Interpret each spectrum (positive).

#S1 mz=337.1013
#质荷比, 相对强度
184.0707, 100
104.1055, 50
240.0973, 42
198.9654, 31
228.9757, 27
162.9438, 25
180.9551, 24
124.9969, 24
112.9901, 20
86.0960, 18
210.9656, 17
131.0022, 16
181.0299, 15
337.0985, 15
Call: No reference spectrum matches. No formula scored well. By mass alone: 104.1055 C5H14NO+, 86.0960 C5H12N+. Retention time: 392 s.

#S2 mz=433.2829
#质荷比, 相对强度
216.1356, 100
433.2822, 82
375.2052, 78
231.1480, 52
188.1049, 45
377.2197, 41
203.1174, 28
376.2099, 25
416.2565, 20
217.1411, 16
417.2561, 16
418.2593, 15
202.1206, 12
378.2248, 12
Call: [M+H]+ of C28H36N2O2, probably CCOc1ccc2c(c1)C(C)=CC(C)(C)N2c1cc(OCC)cc2c1NC(C)(C)C=C2C. Likely class: Quinolines and derivatives. Retention time: 559 s.
Possible structures for C28H36N2O2 [M+H]+ (probability): 0.72 CCOc1ccc2c(c1)C(C)=CC(C)(C)N2c1cc(OCC)cc2c1NC(C)(C)C=C2C | 0.28 other
Annotated peaks: 188.1049: C12H14NO+ | 202.1206: C13H16NO+ | 203.1174: C12H15N2O+ | 216.1356: C14H18NO+ | 231.1480: C14H19N2O+ | 375.2052: C24H27N2O2+ (C4H10 lost) | 377.2197: C24H29N2O2+ (C4H8 lost) | 416.2565: C28H34NO2+ (NH3 lost) | 417.2561: C27H33N2O2+ (CH4 lost) | 433.2822: C28H37N2O2+ (precursor)

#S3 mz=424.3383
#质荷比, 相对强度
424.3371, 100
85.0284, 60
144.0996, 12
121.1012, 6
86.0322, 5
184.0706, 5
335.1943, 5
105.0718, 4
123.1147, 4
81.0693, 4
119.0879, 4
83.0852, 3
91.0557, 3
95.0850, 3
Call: Likely the lipid CAR 18:2 (C25H46NO4, [M]+). This scan alone may not settle the call. Retention time: 431 s.
Annotated peaks: 81.0693: C6H9+ | 83.0852: C6H11+ | 85.0284: C4H5O2+ | 95.0850: C7H11+ | 121.1012: C9H13+ | 123.1147: C9H15+ | 144.0996: C7H14NO2+ | 424.3371: C25H46NO4+ (precursor)

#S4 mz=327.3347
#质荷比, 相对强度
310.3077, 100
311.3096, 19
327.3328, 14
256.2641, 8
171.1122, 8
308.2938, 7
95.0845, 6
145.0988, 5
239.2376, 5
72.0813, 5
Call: C20H43N2O+; most likely C20H42N2O as [M+H]+. No structure assigned. Likely class: Fatty Acyls. Retention time: 418 s.
Possible structures for C20H42N2O [M+H]+ (probability): 0.30 palmitoylputrescine, CCCCCCCCCCCCCCCC(=O)NCCCCN | 0.04 N-(2-aminoethyl)octadecanamide, CCCCCCCCCCCCCCCCCC(=O)NCCN | 0.66 other
Annotated peaks: 72.0813: C4H10N+ | 95.0845: C7H11+ | 239.2376: C16H31O+ (C4H12N2 lost) | 256.2641: C16H34NO+ (C4H9N lost) | 310.3077: C20H40NO+ (NH3 lost) | 327.3328: C20H43N2O+ (precursor)

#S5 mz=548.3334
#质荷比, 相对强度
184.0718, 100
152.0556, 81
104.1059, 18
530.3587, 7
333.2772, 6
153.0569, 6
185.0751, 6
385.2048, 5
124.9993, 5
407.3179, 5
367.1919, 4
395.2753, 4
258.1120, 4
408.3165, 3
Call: C27H51NO8P+; most likely C27H50NO8P as [M+H]+. No structure assigned. Likely class: Glycerophospholipids. This scan alone may not settle the call. Retention time: 446 s.
Possible structures for C27H50NO8P [M+H]+ (probability): 0.09 CCCCCc1oc(CCCCCCCCCCC(=O)OC(CO)COP(=O)(O)OCCN)c(C)c1C (in silico) | 0.04 CCCCCc1oc(CCCCCCCCCCC(=O)OCC(O)COP(=O)(O)OCCN)c(C)c1C (in silico) | 0.87 other
Annotated peaks: 104.1059: C5H14NO+ | 124.9993: C2H6O4P+ | 152.0556: C4H10NO5+ | 184.0718: C5H15NO4P+ | 333.2772: C22H37O2+ | 407.3179: C25H43O4+

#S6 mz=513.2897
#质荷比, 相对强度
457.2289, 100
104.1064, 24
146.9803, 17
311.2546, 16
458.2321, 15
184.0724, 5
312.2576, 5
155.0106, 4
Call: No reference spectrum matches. No formula scored well. Precursor loses C4H8 to 457.2289. By mass alone: 104.1064 C5H14NO+. Retention time: 397 s.

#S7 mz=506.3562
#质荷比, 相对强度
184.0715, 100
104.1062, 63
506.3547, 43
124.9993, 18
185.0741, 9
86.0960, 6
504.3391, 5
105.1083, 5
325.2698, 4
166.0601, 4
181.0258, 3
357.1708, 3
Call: Tentatively the lipid LPC O-18:2 (C26H52NO6P, [M+H]+). Retention time: 418 s.
Annotated peaks: 86.0960: C5H12N+ | 104.1062: C5H14NO+ | 124.9993: C2H6O4P+ | 184.0715: C5H15NO4P+ | 506.3547: C26H53NO6P+ (precursor)

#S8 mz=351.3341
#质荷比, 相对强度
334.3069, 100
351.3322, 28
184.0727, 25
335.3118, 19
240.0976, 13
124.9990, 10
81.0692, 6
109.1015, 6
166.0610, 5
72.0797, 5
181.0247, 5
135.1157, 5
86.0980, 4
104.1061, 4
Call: Tentatively the lipid FA 18:2 amide of putrescine (C22H42N2O, [M+H]+). Retention time: 405 s.
Annotated peaks: 72.0797: C4H10N+ | 81.0692: C6H9+ | 104.1061: C5H14NO+ | 109.1015: C8H13+ | 135.1157: C10H15+ | 334.3069: C22H40NO+ (NH3 lost) | 351.3322: C22H43N2O+ (precursor)

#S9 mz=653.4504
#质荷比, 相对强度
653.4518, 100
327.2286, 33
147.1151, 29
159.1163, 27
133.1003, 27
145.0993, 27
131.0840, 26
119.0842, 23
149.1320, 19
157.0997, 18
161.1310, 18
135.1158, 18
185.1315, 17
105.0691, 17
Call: The ion at 327.2286 would be the monomer if this is a proton-bound dimer. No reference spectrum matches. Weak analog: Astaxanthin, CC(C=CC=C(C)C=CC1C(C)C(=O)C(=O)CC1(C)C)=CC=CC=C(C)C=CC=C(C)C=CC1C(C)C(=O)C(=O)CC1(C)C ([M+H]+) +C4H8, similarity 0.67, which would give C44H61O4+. Tentative formulas, best first: C44H61O4+ 0.51; C33H65O12+ 0.19; C39H61N2O6+ 0.08. The first would be C44H60O4 as [M+H]+. Under C44H61O4+: main product ions: 327.2286 C22H31O2+, 185.1315 C14H17+, 161.1310 C12H17+, 159.1163 C12H15+, 157.0997 C12H13+, 149.1320 C11H17+, 147.1151 C11H15+, 145.0993 C11H13+, 135.1158 C10H15+, 133.1003 C10H13+, 131.0840 C10H11+, 119.0842 C9H11+, 105.0691 C8H9+. Retention time: 437 s.

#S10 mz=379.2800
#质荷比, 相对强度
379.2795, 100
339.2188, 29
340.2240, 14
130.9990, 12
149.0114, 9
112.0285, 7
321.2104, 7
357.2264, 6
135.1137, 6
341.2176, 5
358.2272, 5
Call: Ion formula probably C21H40NaO4+. This scan alone may not settle the call. Retention time: 518 s.

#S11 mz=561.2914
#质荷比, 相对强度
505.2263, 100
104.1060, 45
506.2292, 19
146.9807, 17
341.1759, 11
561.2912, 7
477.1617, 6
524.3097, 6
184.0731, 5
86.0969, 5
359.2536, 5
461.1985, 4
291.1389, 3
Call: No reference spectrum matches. No formula scored well. Precursor loses C4H8 to 505.2263. By mass alone: 104.1060 C5H14NO+, 86.0969 C5H12N+. Retention time: 393 s.

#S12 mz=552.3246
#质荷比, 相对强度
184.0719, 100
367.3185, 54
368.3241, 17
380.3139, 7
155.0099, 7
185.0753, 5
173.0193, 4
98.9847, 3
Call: Tentatively the lipid LPS 20:1 (C26H50NO9P, [M+H]+). Retention time: 460 s.
Annotated peaks: 155.0099: C3H8O5P+ | 173.0193: C3H10O6P+ | 184.0719: C5H15NO4P+ | 367.3185: C23H43O3+ | 380.3139: C23H42NO3+

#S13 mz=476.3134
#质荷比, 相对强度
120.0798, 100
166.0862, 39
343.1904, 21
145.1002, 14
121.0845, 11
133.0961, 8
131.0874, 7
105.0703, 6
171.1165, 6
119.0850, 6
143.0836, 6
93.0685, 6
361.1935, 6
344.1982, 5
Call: Tentatively the lipid FA 22:6 amide of phenylalanine (C31H41NO3, [M+H]+). Retention time: 511 s.
Annotated peaks: 93.0685: C7H9+ | 105.0703: C8H9+ | 119.0850: C9H11+ | 120.0798: C8H10N+ | 143.0836: C11H11+ | 145.1002: C11H13+ | 166.0862: C9H12NO2+ | 171.1165: C13H15+ | 344.1982: C24H26NO+

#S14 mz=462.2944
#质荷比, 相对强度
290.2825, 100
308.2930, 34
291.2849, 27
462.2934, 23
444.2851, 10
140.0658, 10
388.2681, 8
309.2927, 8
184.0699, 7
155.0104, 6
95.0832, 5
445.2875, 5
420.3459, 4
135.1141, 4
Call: Likely the lipid LPE O-18:3 (C23H44NO6P, [M+H]+). Retention time: 417 s.
Annotated peaks: 95.0832: C7H11+ | 290.2825: C20H36N+ | 308.2930: C20H38NO+ | 444.2851: C23H43NO5P+ (H2O lost) | 462.2934: C23H45NO6P+ (precursor)

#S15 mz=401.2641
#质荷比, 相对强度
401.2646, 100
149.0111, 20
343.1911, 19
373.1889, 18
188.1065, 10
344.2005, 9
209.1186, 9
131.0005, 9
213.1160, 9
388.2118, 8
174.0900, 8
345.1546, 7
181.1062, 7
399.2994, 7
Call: Ion formula probably C23H38NaO4+. This scan alone may not settle the call. Retention time: 487 s.

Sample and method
Source given for the study: food metagenome
MS platform: maXis
Run details: material: xxs trout (head 16)
Title: GFOP - subsets - Qemistree
